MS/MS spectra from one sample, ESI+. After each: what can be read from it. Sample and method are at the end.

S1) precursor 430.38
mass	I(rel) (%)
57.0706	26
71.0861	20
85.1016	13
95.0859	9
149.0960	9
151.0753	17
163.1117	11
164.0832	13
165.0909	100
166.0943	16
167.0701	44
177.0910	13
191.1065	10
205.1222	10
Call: Small ions: 163.1117 C11H15O+, 149.0960 C10H13O+, 95.0859 C7H11+, 85.1016 C6H13+, 71.0861 C5H11+. No confident formula. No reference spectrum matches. Retention time: 543 s.

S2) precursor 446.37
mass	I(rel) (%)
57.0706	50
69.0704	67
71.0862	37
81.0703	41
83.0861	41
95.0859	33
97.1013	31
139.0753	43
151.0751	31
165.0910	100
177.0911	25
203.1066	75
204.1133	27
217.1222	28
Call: Small ions: 97.1013 C7H13+, 95.0859 C7H11+, 83.0861 C6H11+, 81.0703 C6H9+, 71.0862 C5H11+, 69.0704 C5H9+. No confident formula. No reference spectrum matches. Retention time: 551 s.

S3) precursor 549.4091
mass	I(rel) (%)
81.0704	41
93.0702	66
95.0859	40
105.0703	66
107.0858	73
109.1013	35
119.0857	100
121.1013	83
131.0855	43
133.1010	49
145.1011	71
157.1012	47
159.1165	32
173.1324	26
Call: Small ions: 173.1324 C13H17+, 159.1165 C12H15+, 157.1012 C12H13+, 145.1011 C11H13+, 133.1010 C10H13+, 131.0855 C10H11+, 119.0857 C9H11+, 109.1013 C8H13+, 107.0858 C8H11+, 105.0703 C8H9+, 95.0859 C7H11+, 93.0702 C7H9+, 81.0704 C6H9+. No confident formula. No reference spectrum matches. Retention time: 540 s.

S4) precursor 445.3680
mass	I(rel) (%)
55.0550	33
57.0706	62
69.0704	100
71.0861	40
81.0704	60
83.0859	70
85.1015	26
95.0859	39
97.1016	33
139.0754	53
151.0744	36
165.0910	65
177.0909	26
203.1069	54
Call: Small ions: 97.1016 C7H13+, 95.0859 C7H11+, 85.1015 C6H13+, 83.0859 C6H11+, 81.0704 C6H9+, 71.0861 C5H11+, 69.0704 C5H9+. No confident formula. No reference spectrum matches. Retention time: 552 s.

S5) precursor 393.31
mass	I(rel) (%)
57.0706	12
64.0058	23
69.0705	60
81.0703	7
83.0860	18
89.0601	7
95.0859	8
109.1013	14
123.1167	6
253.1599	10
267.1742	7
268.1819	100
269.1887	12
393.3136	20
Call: Small ions: 123.1167 C9H15+, 109.1013 C8H13+, 95.0859 C7H11+, 89.0601 C4H9O2+, 83.0860 C6H11+, 81.0703 C6H9+, 69.0705 C5H9+. No confident formula. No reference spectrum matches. Retention time: 543 s.

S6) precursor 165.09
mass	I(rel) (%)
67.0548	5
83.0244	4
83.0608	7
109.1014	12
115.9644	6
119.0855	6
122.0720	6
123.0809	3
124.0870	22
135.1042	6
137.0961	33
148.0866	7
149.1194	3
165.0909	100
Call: Small ions: 148.0866 C8H10N3+, 137.0961 C9H13O+, 124.0870 C6H10N3+, 123.0809 C8H11O+, 119.0855 C9H11+, 109.1014 C8H13+, 67.0548 C5H7+. No confident formula. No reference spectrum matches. Retention time: 540 s.

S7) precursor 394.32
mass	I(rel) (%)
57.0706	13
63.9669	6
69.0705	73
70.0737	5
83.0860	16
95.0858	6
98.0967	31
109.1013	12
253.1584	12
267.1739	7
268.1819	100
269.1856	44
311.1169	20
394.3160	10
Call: Small ions: 109.1013 C8H13+, 98.0967 C6H12N+, 95.0858 C7H11+, 83.0860 C6H11+, 69.0705 C5H9+. No confident formula. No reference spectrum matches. Retention time: 540 s.

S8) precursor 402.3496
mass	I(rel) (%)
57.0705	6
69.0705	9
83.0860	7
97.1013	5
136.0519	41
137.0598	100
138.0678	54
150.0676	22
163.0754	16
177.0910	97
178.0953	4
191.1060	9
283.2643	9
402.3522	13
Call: Small ions: 97.1013 C7H13+, 83.0860 C6H11+, 69.0705 C5H9+, 57.0705 C4H9+. No confident formula. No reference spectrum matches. Retention time: 545 s.

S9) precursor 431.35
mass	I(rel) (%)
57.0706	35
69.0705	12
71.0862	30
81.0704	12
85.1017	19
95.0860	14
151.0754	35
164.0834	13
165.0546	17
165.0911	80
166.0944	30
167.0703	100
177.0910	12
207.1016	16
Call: Small ions: 95.0860 C7H11+, 85.1017 C6H13+, 81.0704 C6H9+, 71.0862 C5H11+, 69.0705 C5H9+. No confident formula. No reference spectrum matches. Retention time: 541 s.

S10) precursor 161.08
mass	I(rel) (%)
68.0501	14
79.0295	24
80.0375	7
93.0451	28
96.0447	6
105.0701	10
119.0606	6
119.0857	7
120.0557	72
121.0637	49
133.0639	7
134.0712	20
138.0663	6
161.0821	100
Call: Small ions: 96.0447 C5H6NO+, 93.0451 C5H5N2+, 79.0295 C4H3N2+, 68.0501 C4H6N+. No confident formula. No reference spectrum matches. Retention time: 547 s.

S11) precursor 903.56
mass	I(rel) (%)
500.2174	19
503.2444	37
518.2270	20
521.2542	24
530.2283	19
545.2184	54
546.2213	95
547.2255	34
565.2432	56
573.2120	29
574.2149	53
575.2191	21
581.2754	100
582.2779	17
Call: No confident formula. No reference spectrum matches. Retention time: 543 s.

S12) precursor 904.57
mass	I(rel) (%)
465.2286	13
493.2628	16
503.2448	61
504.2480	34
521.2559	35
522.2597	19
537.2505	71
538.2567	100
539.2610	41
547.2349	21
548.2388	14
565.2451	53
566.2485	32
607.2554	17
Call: C55H75N4O7+; most likely C55H74N4O7 as [M+H]+. No structure assigned. Likely class: Tetrapyrroles and derivatives. The selected precursor is its M+1 isotope peak. (p = 0.78). Retention time: 554 s.

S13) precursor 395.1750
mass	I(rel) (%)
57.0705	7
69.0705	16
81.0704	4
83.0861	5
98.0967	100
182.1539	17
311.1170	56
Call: Small ions: 98.0967 C6H12N+, 83.0861 C6H11+, 69.0705 C5H9+, 57.0705 C4H9+. No confident formula. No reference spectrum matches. Retention time: 552 s.

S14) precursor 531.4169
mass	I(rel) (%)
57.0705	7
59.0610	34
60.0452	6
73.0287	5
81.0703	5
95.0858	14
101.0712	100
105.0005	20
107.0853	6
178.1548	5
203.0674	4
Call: Small ions: 107.0853 C8H11+, 101.0712 C4H9N2O+, 95.0858 C7H11+, 73.0287 C3H5O2+, 59.0610 C2H7N2+, 57.0705 C4H9+. No confident formula. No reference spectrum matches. Retention time: 547 s.

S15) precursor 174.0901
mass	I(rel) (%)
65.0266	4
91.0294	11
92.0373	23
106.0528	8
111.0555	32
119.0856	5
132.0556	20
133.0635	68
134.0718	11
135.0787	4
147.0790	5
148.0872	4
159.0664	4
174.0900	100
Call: Small ions: 159.0664 C8H7N4+, 132.0556 C7H6N3+, 119.0856 C9H11+. No confident formula. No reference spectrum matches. Retention time: 552 s.

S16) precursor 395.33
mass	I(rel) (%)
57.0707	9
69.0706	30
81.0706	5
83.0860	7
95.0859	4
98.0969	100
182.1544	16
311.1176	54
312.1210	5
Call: Small ions: 98.0969 C6H12N+, 83.0860 C6H11+, 69.0706 C5H9+. No confident formula. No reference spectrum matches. Retention time: 553 s.

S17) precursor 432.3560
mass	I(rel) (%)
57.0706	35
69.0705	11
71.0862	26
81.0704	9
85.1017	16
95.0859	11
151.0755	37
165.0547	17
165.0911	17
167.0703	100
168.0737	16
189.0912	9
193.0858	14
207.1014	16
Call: Tentative composition C28H47O3+. The selected precursor is its M+1 isotope peak. (p = 0.52). Retention time: 543 s.

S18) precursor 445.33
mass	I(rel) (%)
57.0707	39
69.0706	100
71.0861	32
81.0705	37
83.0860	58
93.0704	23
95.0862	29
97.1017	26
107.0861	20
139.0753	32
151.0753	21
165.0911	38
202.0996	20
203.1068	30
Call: Small ions: 107.0861 C8H11+, 97.1017 C7H13+, 95.0862 C7H11+, 93.0704 C7H9+, 83.0860 C6H11+, 81.0705 C6H9+, 71.0861 C5H11+. No confident formula. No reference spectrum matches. Retention time: 554 s.

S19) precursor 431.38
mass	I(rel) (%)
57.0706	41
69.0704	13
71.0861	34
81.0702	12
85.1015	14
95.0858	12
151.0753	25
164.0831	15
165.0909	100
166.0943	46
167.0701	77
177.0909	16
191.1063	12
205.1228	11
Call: Small ions: 95.0858 C7H11+, 85.1015 C6H13+, 81.0702 C6H9+, 71.0861 C5H11+, 69.0704 C5H9+, 57.0706 C4H9+. No confident formula. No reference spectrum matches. Retention time: 549 s.

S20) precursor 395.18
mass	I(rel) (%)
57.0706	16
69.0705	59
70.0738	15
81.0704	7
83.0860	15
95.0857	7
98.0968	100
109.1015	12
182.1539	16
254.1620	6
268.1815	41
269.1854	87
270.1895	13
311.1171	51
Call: Small ions: 109.1015 C8H13+, 98.0968 C6H12N+, 95.0857 C7H11+, 83.0860 C6H11+, 81.0704 C6H9+, 69.0705 C5H9+. No confident formula. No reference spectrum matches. Retention time: 537 s.

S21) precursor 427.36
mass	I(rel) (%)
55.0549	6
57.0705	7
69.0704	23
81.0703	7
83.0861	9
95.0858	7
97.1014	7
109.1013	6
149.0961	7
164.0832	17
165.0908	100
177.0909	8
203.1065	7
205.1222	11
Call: Small ions: 149.0961 C10H13O+, 109.1013 C8H13+, 97.1014 C7H13+, 95.0858 C7H11+, 83.0861 C6H11+, 81.0703 C6H9+, 69.0704 C5H9+, 57.0705 C4H9+, 55.0549 C4H7+. No confident formula. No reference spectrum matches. Retention time: 547 s.

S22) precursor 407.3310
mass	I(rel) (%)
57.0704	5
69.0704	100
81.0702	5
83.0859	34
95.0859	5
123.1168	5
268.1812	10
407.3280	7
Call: Small ions: 123.1168 C9H15+, 95.0859 C7H11+, 83.0859 C6H11+, 69.0704 C5H9+. No confident formula. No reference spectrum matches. Retention time: 550 s.

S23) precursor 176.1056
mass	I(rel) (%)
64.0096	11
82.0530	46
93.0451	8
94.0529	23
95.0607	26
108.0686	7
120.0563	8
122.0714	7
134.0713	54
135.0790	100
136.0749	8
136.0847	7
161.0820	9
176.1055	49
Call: Small ions: 161.0820 C8H9N4+, 134.0713 C7H8N3+, 122.0714 C6H8N3+. No confident formula. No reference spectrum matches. Retention time: 547 s.

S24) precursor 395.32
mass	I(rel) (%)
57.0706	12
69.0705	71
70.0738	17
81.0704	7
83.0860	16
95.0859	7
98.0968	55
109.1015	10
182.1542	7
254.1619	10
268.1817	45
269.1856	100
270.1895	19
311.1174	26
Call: Small ions: 109.1015 C8H13+, 98.0968 C6H12N+, 95.0859 C7H11+, 83.0860 C6H11+, 81.0704 C6H9+, 69.0705 C5H9+. No confident formula. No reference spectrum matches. Retention time: 537 s.

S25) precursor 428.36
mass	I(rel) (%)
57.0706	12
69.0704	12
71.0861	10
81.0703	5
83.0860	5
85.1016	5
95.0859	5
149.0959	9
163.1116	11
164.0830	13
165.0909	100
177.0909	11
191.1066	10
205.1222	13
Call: Small ions: 163.1116 C11H15O+, 149.0959 C10H13O+, 95.0859 C7H11+, 85.1016 C6H13+, 83.0860 C6H11+, 81.0703 C6H9+, 71.0861 C5H11+, 69.0704 C5H9+. No confident formula. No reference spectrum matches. Retention time: 547 s.

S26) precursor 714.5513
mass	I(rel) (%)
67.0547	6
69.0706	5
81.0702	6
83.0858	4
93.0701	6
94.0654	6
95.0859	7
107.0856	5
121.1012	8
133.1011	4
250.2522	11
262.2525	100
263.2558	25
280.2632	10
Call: Small ions: 95.0859 C7H11+, 94.0654 C6H8N+, 93.0701 C7H9+, 81.0702 C6H9+, 67.0547 C5H7+. No confident formula. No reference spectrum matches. Retention time: 543 s.

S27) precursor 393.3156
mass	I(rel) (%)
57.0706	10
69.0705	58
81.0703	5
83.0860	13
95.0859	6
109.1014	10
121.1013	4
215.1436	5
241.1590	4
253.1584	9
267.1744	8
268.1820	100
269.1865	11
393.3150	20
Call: Small ions: 109.1014 C8H13+, 95.0859 C7H11+, 83.0860 C6H11+, 69.0705 C5H9+. No confident formula. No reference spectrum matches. Retention time: 536 s.

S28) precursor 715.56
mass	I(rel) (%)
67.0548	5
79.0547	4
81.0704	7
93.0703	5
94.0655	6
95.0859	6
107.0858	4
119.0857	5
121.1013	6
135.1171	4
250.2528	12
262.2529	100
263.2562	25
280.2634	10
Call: Small ions: 119.0857 C9H11+, 95.0859 C7H11+, 94.0655 C6H8N+, 93.0703 C7H9+, 81.0704 C6H9+. No confident formula. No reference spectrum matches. Retention time: 536 s.

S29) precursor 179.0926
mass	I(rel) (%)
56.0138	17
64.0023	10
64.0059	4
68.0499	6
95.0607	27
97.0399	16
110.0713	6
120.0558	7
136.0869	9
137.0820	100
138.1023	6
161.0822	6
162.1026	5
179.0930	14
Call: Small ions: 161.0822 C8H9N4+, 137.0820 C6H9N4+, 136.0869 C7H10N3+, 120.0558 C6H6N3+, 110.0713 C5H8N3+, 97.0399 C4H5N2O+, 95.0607 C5H7N2+, 68.0499 C4H6N+. No confident formula. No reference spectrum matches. Retention time: 549 s.

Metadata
Source: Euphorbiaceae
Acquired on: Q-Exactive Plus
Preparation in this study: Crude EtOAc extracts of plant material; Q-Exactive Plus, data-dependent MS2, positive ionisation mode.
Extract: ethyl acetate
Setting: New Caledonia
Method: Q-Exactive Plus, ddMS2, positive mode
Material: plant crude extract
Dataset: New Caledonian Euphorbiaceae part1
